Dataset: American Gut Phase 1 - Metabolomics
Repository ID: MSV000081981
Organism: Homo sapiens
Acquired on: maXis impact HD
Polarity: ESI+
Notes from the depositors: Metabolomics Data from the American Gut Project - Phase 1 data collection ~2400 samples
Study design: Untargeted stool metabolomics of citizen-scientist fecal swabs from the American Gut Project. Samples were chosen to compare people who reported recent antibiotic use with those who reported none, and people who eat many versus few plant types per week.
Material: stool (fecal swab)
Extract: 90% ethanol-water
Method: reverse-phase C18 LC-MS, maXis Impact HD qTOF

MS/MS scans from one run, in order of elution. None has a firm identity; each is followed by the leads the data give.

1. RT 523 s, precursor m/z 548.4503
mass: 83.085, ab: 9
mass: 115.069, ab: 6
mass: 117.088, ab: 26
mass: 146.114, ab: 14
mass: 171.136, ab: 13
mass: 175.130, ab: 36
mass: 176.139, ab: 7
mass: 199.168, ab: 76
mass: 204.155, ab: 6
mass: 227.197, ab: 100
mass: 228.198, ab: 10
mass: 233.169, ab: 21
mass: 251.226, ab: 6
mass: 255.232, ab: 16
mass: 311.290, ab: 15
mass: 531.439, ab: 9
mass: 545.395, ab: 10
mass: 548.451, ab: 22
Ion formula C30H62NO7+; adduct and structure open. This scan alone may not settle the call.

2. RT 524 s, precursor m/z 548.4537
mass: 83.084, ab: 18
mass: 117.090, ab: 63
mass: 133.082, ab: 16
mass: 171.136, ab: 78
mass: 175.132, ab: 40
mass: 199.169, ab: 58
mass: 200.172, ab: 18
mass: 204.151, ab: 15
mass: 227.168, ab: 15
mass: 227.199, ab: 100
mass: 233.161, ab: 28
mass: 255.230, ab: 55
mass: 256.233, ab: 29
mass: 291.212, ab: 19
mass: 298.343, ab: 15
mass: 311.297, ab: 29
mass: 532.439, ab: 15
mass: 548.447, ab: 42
Ion formula probably C30H62NO7+. This scan alone may not settle the call.

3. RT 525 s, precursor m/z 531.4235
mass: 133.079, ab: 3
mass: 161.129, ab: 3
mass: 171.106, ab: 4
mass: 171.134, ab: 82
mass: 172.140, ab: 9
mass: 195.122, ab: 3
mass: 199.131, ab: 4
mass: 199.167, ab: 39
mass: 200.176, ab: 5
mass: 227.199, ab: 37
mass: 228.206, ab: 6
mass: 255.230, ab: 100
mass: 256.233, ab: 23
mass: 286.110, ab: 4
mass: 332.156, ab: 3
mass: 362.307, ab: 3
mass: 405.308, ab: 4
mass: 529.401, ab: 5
Ion formula probably C30H59O7+.
Possible structures for C30H58O7 [M+H]+ (probability): 0.48 CCCCCCCCCCCC(=O)OCCOCCOCCOCCOC(=O)CCCCCCCCC; 0.52 something else

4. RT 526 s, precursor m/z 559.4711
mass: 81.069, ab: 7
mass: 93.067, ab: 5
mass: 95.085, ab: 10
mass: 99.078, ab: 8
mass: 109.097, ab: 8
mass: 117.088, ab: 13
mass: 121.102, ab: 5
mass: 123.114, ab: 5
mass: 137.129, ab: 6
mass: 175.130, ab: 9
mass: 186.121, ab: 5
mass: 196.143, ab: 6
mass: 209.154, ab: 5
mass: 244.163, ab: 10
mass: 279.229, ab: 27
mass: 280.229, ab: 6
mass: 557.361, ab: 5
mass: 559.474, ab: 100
By mass alone: 121.102 C9H13+, 95.085 C7H11+.

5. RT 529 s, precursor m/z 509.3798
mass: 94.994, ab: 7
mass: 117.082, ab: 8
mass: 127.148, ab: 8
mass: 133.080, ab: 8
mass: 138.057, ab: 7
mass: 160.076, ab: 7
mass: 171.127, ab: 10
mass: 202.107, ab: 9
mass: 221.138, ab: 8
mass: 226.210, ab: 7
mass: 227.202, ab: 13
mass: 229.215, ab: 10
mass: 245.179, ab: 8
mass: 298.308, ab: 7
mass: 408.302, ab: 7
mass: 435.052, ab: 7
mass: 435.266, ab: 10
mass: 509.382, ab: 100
Ion formula probably C30H53O6+. This scan alone may not settle the call.

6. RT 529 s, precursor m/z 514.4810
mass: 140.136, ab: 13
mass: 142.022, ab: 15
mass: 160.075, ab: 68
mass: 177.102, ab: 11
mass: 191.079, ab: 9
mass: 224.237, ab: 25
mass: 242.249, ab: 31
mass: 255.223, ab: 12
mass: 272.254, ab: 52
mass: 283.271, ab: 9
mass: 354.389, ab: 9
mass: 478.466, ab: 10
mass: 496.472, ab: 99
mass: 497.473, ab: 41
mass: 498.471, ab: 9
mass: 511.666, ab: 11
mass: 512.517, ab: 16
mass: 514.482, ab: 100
Likely the lipid Cer 31:0;O3 (C31H63NO4, [M+H]+).

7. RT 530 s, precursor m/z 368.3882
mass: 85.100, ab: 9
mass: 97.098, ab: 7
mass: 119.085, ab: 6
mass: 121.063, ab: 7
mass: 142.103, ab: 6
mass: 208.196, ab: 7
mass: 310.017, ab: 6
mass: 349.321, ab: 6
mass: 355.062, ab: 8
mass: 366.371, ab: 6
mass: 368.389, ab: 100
Ion formula probably C24H50NO+. This scan alone may not settle the call.

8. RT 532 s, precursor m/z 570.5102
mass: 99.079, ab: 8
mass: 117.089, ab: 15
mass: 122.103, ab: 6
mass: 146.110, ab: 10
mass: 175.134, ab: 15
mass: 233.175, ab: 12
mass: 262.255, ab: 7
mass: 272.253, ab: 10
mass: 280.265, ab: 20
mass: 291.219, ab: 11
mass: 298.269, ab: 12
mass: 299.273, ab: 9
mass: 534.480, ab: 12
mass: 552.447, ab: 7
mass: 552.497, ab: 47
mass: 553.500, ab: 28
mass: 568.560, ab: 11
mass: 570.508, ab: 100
Precursor loses H2O to 552.497. Ion formula probably C34H68NO5+.

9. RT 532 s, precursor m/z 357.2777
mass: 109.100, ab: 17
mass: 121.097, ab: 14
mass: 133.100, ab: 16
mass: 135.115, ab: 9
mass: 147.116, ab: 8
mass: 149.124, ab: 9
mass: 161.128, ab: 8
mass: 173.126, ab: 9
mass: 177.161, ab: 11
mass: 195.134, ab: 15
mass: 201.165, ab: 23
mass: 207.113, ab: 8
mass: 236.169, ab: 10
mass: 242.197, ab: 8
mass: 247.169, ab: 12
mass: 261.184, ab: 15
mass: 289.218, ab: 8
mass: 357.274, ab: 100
Ion formula probably C24H37O2+.

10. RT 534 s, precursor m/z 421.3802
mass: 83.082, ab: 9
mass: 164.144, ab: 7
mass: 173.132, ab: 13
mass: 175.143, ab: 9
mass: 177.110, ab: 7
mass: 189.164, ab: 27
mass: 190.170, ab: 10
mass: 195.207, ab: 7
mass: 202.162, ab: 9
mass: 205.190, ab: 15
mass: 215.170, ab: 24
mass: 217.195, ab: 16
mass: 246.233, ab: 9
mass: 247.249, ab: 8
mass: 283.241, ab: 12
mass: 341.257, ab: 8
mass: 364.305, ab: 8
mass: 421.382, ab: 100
Ion formula probably C31H49+. This scan alone may not settle the call.

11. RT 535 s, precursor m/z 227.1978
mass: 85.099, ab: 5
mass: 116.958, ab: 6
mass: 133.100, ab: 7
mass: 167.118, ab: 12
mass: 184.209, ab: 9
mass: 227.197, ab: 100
Ion formula probably C14H27O2+. This scan alone may not settle the call.

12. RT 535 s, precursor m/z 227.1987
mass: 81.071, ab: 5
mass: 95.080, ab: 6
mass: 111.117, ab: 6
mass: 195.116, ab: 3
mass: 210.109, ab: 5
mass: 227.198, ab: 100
Ion formula probably C14H27O2+. This scan alone may not settle the call.

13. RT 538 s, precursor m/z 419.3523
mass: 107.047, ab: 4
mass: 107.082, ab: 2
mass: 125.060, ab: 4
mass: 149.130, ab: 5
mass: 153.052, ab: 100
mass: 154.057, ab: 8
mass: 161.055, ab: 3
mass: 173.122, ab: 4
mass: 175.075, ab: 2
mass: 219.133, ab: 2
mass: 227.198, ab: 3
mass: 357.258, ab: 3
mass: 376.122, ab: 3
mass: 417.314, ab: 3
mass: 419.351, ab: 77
C27H47O3+; most likely C27H46O3 as [M+H]+. No structure assigned.
Possible structures for C27H46O3 [M+H]+ (probability): 0.08 CCCCCCCCCCCCCCCCCCCCC1=CC(=O)C=C(OC)C1=O (in silico); 0.04 COc1c(O)cc(O)cc1CCC(C)CCCC(C)CCCC(C)CCC=C(C)C; 0.88 something else

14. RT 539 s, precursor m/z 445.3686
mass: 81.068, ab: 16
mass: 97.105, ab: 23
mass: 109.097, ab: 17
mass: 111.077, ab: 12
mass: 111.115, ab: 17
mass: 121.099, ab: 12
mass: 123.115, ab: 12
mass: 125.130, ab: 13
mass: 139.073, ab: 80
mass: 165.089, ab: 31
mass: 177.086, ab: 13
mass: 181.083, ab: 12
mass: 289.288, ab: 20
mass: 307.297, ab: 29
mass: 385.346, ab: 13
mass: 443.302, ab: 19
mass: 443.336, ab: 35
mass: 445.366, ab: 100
Precursor loses C2H4O2 to 385.346. Ion formula probably C29H49O3+. This scan alone may not settle the call.

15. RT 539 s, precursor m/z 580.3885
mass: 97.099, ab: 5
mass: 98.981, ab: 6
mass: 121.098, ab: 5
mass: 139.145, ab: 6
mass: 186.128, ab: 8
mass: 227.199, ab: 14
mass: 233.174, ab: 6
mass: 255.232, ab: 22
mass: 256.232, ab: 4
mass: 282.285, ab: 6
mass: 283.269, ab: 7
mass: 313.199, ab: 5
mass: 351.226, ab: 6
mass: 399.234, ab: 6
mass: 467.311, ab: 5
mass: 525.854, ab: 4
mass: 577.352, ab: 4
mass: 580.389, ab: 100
Ion formula probably C29H59NO8P+. This scan alone may not settle the call.

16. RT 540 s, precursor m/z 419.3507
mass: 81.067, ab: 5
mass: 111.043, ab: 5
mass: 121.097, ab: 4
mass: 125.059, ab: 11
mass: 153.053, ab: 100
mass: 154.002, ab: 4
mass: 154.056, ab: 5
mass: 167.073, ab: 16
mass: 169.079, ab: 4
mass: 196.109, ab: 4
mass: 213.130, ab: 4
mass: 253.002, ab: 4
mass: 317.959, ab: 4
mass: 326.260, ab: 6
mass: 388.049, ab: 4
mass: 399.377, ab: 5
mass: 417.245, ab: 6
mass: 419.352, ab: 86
C27H47O3+; most likely C27H46O3 as [M+H]+. No structure assigned. This scan alone may not settle the call.

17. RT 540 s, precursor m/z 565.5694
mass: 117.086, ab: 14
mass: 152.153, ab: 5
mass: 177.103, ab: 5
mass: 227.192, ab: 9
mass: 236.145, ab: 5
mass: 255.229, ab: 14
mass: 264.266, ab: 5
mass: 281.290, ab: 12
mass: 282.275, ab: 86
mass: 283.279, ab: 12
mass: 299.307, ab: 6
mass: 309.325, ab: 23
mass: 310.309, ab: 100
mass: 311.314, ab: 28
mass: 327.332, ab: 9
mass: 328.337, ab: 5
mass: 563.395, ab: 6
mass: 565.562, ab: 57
[M+H]+ of C36H72N2O2; a weak lead is N-[2-(hexadecanoylamino)ethyl]octadecanamide, CCCCCCCCCCCCCCCCCC(=O)NCCNC(=O)CCCCCCCCCCCCCCC or something close to it. This scan alone may not settle the call.
Possible structures for C36H72N2O2 [M+H]+ (probability): 0.69 N-[2-(hexadecanoylamino)ethyl]octadecanamide, CCCCCCCCCCCCCCCCCC(=O)NCCNC(=O)CCCCCCCCCCCCCCC; 0.31 something else

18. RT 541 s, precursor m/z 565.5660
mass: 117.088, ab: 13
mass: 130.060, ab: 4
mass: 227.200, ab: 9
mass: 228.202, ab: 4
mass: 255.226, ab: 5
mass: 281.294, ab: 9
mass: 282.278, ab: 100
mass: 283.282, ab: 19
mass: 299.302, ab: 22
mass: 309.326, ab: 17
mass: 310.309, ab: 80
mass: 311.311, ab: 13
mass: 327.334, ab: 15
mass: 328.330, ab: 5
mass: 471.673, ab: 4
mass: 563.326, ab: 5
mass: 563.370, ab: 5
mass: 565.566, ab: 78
[M+H]+ of C36H72N2O2; probably N-[2-(hexadecanoylamino)ethyl]octadecanamide, CCCCCCCCCCCCCCCCCC(=O)NCCNC(=O)CCCCCCCCCCCCCCC or a near isomer.
Possible structures for C36H72N2O2 [M+H]+ (probability): 0.71 N-[2-(hexadecanoylamino)ethyl]octadecanamide, CCCCCCCCCCCCCCCCCC(=O)NCCNC(=O)CCCCCCCCCCCCCCC; 0.29 something else

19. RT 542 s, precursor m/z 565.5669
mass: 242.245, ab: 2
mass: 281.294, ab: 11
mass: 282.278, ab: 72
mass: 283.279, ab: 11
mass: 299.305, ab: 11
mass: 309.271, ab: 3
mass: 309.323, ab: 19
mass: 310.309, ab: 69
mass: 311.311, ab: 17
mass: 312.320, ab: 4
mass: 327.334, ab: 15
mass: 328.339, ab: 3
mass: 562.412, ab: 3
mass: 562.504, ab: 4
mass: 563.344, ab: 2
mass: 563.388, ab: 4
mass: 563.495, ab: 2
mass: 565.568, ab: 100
Ranked ion formulas (unconfirmed): C36H73N2O2+ (score 0.19, explains 67%).

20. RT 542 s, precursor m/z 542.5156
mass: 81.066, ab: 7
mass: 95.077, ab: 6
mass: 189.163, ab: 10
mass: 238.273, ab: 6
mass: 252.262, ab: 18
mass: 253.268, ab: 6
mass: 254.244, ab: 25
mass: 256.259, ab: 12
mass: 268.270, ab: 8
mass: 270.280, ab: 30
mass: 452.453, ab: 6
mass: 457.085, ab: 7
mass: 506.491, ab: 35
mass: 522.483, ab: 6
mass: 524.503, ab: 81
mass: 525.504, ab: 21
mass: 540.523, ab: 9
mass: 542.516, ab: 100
Precursor loses H2O to 524.503, 2 H2O to 506.491.

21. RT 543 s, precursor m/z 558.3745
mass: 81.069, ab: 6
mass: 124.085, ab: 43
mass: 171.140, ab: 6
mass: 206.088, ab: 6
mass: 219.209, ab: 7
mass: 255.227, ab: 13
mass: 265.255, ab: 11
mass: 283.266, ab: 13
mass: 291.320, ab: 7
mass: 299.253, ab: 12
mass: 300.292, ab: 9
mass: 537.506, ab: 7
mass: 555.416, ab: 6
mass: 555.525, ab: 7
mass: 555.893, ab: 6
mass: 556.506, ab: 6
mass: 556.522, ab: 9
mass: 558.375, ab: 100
By mass alone: 81.069 C6H9+.

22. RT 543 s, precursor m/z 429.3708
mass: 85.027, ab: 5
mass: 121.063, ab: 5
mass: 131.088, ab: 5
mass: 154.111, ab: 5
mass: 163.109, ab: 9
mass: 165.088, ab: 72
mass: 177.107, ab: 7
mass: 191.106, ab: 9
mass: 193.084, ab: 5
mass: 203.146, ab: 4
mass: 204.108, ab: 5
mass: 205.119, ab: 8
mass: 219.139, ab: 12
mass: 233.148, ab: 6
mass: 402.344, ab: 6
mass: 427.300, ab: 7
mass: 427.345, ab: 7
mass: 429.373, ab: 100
Ion formula probably C29H49O2+.

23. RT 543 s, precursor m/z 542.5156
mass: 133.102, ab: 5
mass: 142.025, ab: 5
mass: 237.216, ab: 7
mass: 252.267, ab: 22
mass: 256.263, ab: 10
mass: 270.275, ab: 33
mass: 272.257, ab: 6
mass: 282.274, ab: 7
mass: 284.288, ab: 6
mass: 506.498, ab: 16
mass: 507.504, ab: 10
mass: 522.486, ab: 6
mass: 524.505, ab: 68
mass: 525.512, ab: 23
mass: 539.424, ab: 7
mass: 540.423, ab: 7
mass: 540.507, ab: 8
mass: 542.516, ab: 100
Precursor loses H2O to 524.505.

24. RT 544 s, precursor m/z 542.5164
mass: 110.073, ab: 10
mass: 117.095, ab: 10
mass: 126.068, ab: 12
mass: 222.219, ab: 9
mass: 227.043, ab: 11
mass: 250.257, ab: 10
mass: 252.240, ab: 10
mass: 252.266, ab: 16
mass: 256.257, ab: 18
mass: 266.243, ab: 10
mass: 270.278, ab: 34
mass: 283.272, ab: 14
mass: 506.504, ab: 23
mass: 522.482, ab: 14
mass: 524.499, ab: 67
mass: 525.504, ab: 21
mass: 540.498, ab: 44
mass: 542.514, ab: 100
Precursor loses H2O to 524.499. Ion formula C33H68NO4+; adduct and structure open. This scan alone may not settle the call.

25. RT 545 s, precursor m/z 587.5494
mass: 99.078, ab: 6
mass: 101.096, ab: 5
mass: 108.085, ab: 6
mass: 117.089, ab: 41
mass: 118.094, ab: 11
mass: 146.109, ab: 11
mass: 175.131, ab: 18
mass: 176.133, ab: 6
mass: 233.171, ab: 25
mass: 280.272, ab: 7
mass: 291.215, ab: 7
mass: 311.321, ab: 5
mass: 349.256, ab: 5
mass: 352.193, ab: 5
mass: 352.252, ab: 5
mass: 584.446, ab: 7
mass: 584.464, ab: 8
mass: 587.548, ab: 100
Ion formula probably C36H72N2NaO2+. This ion alone may not settle the call.
